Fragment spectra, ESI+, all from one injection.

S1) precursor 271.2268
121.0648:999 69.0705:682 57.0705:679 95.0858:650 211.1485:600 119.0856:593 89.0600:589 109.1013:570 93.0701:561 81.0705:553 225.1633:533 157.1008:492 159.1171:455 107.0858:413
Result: Ion formula probably C16H31O3+. Retention time: 10.1 min.

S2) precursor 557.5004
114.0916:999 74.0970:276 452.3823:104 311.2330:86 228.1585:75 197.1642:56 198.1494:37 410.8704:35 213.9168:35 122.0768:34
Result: Fragments with one fitting formula: 114.0916 C6H12NO+, 74.0970 C4H12N+. No confident formula. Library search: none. Retention time: 9.5 min.

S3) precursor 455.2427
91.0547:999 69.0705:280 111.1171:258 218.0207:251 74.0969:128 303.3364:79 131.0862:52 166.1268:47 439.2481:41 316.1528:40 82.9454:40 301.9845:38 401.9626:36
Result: C27H35O6+; most likely C27H34O6 as [M+H]+. No structure assigned. Class: Benzene and substituted derivatives. Retention time: 10.7 min.
Ranked candidates for C27H34O6 [M+H]+: CC(C)C(=O)OCC(C)(C)C(OC(=O)c1ccccc1C(=O)OCc1ccccc1)C(C)C, p=46%; CCCC(=O)OCC(C)(C)C(OC(=O)c1ccccc1C(=O)OCc1ccccc1)C(C)C, p=3%; none of these, p=51%

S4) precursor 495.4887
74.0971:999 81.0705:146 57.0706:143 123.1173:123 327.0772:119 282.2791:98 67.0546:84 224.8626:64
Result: Fragments with one fitting formula: 123.1173 C9H15+, 81.0705 C6H9+, 74.0971 C4H12N+. Tentative formulas, best first: C31H63N2O2+, score 0.61. Top candidate: [M+H]+ of C31H62N2O2. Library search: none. Retention time: 11.8 min.

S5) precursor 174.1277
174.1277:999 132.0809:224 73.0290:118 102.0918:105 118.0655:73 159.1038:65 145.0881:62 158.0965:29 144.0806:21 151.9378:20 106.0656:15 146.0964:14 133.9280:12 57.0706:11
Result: Precursor loses C3H6 to 132.0809, C4H8 to 118.0655. [M+H]+ of C12H15N; best candidate, uncertain: 2,2,4-Trimethyl-1,2-dihydroquinoline, CC1=CC(C)(C)Nc2ccccc21. A better scan would help confirm this. Retention time: 11.2 min.
Ranked candidates for C12H15N [M+H]+: 2,2,4-Trimethyl-1,2-dihydroquinoline, CC1=CC(C)(C)Nc2ccccc21, p=61%; none of these, p=39%

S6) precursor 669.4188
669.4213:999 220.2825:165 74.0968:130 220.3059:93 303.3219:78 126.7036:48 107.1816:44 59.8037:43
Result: Ion formula C34H62NaO11+; adduct and structure open. This ion alone may not settle the call. Retention time: 10.0 min.

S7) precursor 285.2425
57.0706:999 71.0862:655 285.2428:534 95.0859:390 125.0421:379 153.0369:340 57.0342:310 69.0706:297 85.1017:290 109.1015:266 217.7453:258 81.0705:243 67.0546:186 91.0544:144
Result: A weak lead: MG 14:0, C17H34O4, [M+H-H2O]+. Retention time: 9.6 min.

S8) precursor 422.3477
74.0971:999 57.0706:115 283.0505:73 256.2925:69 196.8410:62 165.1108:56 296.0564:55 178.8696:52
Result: Ion formula probably C22H48NO6+. Retention time: 9.9 min.

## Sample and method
Source given for the study: environmental samples
Mass spectrometer: Q Exactive
Preparation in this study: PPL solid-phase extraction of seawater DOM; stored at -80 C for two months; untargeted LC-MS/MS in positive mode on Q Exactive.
This injection: material: seawater dissolved organic matter (PPL extract); method: LC-MS/MS positive mode, Q Exactive; setting: shipboard incubation experiment
Study: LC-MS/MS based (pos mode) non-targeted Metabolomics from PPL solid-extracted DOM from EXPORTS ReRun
Tags: dom, EXPORTS, Marine Metabolomics
Accession: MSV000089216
